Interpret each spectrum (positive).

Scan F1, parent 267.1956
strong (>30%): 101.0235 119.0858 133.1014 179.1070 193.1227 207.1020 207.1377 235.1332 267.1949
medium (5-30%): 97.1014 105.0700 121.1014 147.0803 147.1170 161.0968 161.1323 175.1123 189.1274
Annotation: Fragments with one fitting formula: 161.1323 C12H17+, 147.1170 C11H15+, 133.1014 C10H13+, 121.1014 C9H13+, 119.0858 C9H11+, 105.0700 C8H9+, 101.0235 C4H5O3+, 97.1014 C7H13+. No confident formula. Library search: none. Retention 8.8 min.

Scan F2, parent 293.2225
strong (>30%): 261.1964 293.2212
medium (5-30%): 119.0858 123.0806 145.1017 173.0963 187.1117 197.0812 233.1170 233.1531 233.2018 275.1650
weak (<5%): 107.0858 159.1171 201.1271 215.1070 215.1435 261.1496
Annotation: Fragments with one fitting formula: 145.1017 C11H13+, 123.0806 C8H11O+, 119.0858 C9H11+. No confident formula. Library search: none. Retention 8.9 min.

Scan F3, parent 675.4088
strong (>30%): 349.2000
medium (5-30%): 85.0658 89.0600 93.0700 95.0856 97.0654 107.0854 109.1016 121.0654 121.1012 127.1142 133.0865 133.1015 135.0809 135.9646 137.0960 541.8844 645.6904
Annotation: Fragments with one fitting formula: 137.0960 C9H13O+, 135.0809 C9H11O+, 133.1015 C10H13+, 133.0865 C6H13O3+, 121.1012 C9H13+, 121.0654 C8H9O+, 109.1016 C8H13+, 107.0854 C8H11+, 97.0654 C6H9O+, 95.0856 C7H11+, 93.0700 C7H9+, 89.0600 C4H9O2+. Possible markers: 89.0600 (polyethylene glycol unit). No confident formula. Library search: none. Retention 9.9 min.

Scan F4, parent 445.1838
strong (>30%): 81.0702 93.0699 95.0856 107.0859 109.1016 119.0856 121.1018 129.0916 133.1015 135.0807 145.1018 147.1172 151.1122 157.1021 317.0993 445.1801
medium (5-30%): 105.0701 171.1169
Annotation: Fragments with one fitting formula: 171.1169 C13H15+, 151.1122 C10H15O+, 147.1172 C11H15+, 145.1018 C11H13+, 135.0807 C9H11O+, 133.1015 C10H13+, 129.0916 C7H13O2+, 121.1018 C9H13+, 119.0856 C9H11+, 109.1016 C8H13+, 107.0859 C8H11+, 105.0701 C8H9+, 95.0856 C7H11+, 93.0699 C7H9+, 81.0702 C6H9+. No confident formula. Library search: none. Retention 10.3 min.

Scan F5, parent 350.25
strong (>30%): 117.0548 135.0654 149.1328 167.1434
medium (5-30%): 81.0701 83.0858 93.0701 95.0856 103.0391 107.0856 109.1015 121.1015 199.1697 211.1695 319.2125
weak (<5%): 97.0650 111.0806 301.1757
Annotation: Fragments with one fitting formula: 167.1434 C11H19O+, 149.1328 C11H17+, 135.0654 C5H11O4+, 121.1015 C9H13+, 117.0548 C5H9O3+, 109.1015 C8H13+, 107.0856 C8H11+, 103.0391 C4H7O3+, 95.0856 C7H11+, 93.0701 C7H9+, 83.0858 C6H11+, 81.0701 C6H9+. No confident formula. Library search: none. Retention 10.2 min.

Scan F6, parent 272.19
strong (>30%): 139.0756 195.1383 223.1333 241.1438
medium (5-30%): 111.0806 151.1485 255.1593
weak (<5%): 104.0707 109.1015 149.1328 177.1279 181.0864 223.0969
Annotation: Fragments with one fitting formula: 151.1485 C11H19+. No confident formula. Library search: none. Retention 9.0 min.

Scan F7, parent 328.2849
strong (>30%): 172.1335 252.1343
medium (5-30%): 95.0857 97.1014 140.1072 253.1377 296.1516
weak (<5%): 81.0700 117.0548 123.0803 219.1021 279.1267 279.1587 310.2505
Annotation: Fragments with one fitting formula: 172.1335 C9H18NO2+, 140.1072 C8H14NO+, 97.1014 C7H13+, 95.0857 C7H11+. No confident formula. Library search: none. Retention 9.1 min.

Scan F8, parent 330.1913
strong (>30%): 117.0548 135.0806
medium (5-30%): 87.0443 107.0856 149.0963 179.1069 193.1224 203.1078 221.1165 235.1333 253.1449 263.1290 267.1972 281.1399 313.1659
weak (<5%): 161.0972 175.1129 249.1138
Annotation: Fragments with one fitting formula: 149.0963 C10H13O+, 135.0806 C9H11O+, 117.0548 C5H9O3+, 107.0856 C8H11+, 87.0443 C4H7O2+. No confident formula. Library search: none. Retention 8.7 min.

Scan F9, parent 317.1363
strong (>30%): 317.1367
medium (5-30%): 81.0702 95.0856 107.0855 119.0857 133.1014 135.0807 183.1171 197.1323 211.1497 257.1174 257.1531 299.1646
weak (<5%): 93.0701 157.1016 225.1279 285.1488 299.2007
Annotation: Fragments with one fitting formula: 157.1016 C12H13+, 135.0807 C9H11O+, 133.1014 C10H13+, 119.0857 C9H11+, 107.0855 C8H11+, 95.0856 C7H11+, 93.0701 C7H9+, 81.0702 C6H9+. No confident formula. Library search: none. Retention 9.2 min.

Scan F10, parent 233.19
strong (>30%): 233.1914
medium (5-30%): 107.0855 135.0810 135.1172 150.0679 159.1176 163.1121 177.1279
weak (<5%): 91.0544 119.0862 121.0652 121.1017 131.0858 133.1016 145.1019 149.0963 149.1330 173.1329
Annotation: Fragments with one fitting formula: 173.1329 C13H17+, 163.1121 C11H15O+, 159.1176 C12H15+, 149.1330 C11H17+, 149.0963 C10H13O+, 145.1019 C11H13+, 135.1172 C10H15+, 135.0810 C9H11O+, 133.1016 C10H13+, 131.0858 C10H11+, 121.1017 C9H13+, 121.0652 C8H9O+, 119.0862 C9H11+, 107.0855 C8H11+, 91.0544 C7H7+. No confident formula. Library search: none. Retention 10.7 min.

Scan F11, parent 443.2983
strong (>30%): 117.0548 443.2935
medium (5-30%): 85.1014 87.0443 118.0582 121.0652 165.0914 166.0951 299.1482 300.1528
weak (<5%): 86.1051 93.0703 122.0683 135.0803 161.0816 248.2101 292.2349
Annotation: Fragments with one fitting formula: 165.0914 C10H13O2+, 121.0652 C8H9O+, 117.0548 C5H9O3+, 87.0443 C4H7O2+, 85.1014 C6H13+. No confident formula. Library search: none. Retention 11.0 min.

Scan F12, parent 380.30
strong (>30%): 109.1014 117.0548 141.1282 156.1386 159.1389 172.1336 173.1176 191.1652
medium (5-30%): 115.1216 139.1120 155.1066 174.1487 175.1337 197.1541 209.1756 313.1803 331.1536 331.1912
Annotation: Fragments with one fitting formula: 173.1176 C9H17O3+, 172.1336 C9H18NO2+, 156.1386 C9H18NO+, 155.1066 C9H15O2+, 139.1120 C9H15O+, 117.0548 C5H9O3+, 109.1014 C8H13+. No confident formula. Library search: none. Retention 9.8 min.

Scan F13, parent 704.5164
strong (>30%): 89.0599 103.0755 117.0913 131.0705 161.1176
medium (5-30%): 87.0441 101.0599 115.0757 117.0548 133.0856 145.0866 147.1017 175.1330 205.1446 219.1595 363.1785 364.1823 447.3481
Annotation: Fragments with one fitting formula: 161.1176 C8H17O3+, 147.1017 C7H15O3+, 145.0866 C7H13O3+, 131.0705 C6H11O3+, 117.0913 C6H13O2+, 117.0548 C5H9O3+, 115.0757 C6H11O2+, 103.0755 C5H11O2+, 101.0599 C5H9O2+, 89.0599 C4H9O2+, 87.0441 C4H7O2+. Possible markers: 89.0599 (polyethylene glycol unit). No confident formula. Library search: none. Retention 9.0 min.

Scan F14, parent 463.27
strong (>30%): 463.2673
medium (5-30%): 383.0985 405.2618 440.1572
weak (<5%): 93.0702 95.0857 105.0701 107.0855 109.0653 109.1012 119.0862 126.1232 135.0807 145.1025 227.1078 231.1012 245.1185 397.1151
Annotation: Fragments with one fitting formula: 135.0807 C9H11O+, 119.0862 C9H11+, 109.1012 C8H13+, 109.0653 C7H9O+, 107.0855 C8H11+, 105.0701 C8H9+, 95.0857 C7H11+, 93.0702 C7H9+. No confident formula. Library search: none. Retention 10.4 min.

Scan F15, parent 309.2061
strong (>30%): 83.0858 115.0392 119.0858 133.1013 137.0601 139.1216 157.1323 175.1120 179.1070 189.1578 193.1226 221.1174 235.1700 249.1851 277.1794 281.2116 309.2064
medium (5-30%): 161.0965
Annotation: Fragments with one fitting formula: 137.0601 C8H9O2+, 133.1013 C10H13+, 119.0858 C9H11+, 115.0392 C5H7O3+, 83.0858 C6H11+. No confident formula. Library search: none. Retention 9.7 min.

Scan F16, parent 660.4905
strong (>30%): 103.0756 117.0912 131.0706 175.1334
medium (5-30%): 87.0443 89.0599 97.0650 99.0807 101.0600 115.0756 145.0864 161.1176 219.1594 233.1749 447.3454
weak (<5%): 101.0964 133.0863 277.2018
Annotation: Fragments with one fitting formula: 161.1176 C8H17O3+, 145.0864 C7H13O3+, 131.0706 C6H11O3+, 117.0912 C6H13O2+, 115.0756 C6H11O2+, 103.0756 C5H11O2+, 101.0600 C5H9O2+, 99.0807 C6H11O+, 97.0650 C6H9O+, 89.0599 C4H9O2+, 87.0443 C4H7O2+. No confident formula. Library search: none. Retention 9.0 min.

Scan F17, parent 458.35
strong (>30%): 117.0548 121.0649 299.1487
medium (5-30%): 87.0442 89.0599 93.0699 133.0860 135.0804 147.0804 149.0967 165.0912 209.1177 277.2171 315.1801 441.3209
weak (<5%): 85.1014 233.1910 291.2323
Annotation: Fragments with one fitting formula: 149.0967 C10H13O+, 135.0804 C9H11O+, 133.0860 C6H13O3+, 121.0649 C8H9O+, 117.0548 C5H9O3+, 93.0699 C7H9+, 89.0599 C4H9O2+, 87.0442 C4H7O2+. Possible markers: 133.0860 (polyethylene glycol unit), 89.0599 (polyethylene glycol unit). No confident formula. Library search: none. Retention 10.8 min.

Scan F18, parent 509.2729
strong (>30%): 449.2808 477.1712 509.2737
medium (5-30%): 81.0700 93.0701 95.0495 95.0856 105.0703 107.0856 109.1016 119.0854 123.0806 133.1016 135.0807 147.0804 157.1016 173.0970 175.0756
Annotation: Fragments with one fitting formula: 157.1016 C12H13+, 135.0807 C9H11O+, 133.1016 C10H13+, 123.0806 C8H11O+, 119.0854 C9H11+, 109.1016 C8H13+, 107.0856 C8H11+, 105.0703 C8H9+, 95.0856 C7H11+, 95.0495 C6H7O+, 93.0701 C7H9+, 81.0700 C6H9+. No confident formula. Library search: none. Retention 9.9 min.

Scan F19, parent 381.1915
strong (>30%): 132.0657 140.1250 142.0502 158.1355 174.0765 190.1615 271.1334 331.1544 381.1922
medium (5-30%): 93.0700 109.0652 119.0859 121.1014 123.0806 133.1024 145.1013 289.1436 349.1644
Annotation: Fragments with one fitting formula: 174.0765 C7H12NO4+, 145.1013 C11H13+, 142.0502 C6H8NO3+, 132.0657 C5H10NO3+, 123.0806 C8H11O+, 121.1014 C9H13+, 119.0859 C9H11+, 109.0652 C7H9O+, 93.0700 C7H9+. No confident formula. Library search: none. Retention 8.7 min.

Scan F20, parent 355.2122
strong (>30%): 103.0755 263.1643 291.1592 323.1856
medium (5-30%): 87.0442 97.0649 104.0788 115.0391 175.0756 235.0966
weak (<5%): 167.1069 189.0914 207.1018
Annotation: Fragments with one fitting formula: 115.0391 C5H7O3+, 103.0755 C5H11O2+, 97.0649 C6H9O+, 87.0442 C4H7O2+. No confident formula. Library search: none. Retention 9.8 min.

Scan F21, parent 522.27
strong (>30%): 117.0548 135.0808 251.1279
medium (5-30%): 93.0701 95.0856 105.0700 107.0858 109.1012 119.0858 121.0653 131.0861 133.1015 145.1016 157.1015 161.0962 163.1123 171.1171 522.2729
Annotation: Fragments with one fitting formula: 171.1171 C13H15+, 163.1123 C11H15O+, 157.1015 C12H13+, 145.1016 C11H13+, 135.0808 C9H11O+, 133.1015 C10H13+, 131.0861 C10H11+, 121.0653 C8H9O+, 119.0858 C9H11+, 117.0548 C5H9O3+, 109.1012 C8H13+, 107.0858 C8H11+, 105.0700 C8H9+, 95.0856 C7H11+, 93.0701 C7H9+. No confident formula. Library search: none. Retention 10.1 min.

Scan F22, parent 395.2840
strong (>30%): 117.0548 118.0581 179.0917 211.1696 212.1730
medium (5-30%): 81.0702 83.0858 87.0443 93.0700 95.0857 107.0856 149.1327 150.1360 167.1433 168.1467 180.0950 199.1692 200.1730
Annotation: Best ion formula, uncertain: C19H40NO7+. The selected precursor is its M+1 isotope peak. Retention 10.3 min.

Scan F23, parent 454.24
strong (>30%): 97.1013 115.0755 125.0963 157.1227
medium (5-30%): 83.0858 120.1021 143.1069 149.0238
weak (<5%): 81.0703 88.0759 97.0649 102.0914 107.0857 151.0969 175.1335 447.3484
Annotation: Fragments with one fitting formula: 157.1227 C9H17O2+, 143.1069 C8H15O2+, 125.0963 C8H13O+, 120.1021 C5H14NO2+, 115.0755 C6H11O2+, 97.1013 C7H13+, 83.0858 C6H11+. No confident formula. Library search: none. Retention 10.0 min.

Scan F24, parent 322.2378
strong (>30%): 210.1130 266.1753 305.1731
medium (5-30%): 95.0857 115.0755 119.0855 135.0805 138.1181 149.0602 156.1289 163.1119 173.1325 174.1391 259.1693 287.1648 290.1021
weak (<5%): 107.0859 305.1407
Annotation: Fragments with one fitting formula: 173.1325 C13H17+, 163.1119 C11H15O+, 135.0805 C9H11O+, 119.0855 C9H11+, 115.0755 C6H11O2+, 95.0857 C7H11+. No confident formula. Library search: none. Retention 8.9 min.

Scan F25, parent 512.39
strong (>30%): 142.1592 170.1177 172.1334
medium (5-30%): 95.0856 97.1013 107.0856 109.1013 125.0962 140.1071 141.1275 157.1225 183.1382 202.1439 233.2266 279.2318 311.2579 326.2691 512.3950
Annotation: Fragments with one fitting formula: 172.1334 C9H18NO2+, 170.1177 C9H16NO2+, 157.1225 C9H17O2+, 142.1592 C9H20N+, 141.1275 C9H17O+, 140.1071 C8H14NO+, 125.0962 C8H13O+, 109.1013 C8H13+, 107.0856 C8H11+, 97.1013 C7H13+, 95.0856 C7H11+. No confident formula. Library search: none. Retention 10.8 min.

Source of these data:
Source given for the study: environmental samples
Acquired on: Q Exactive
Extract: solid-phase extraction (PPL)
Material: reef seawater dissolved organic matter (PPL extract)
Setting: coral reef, Moorea
Dataset: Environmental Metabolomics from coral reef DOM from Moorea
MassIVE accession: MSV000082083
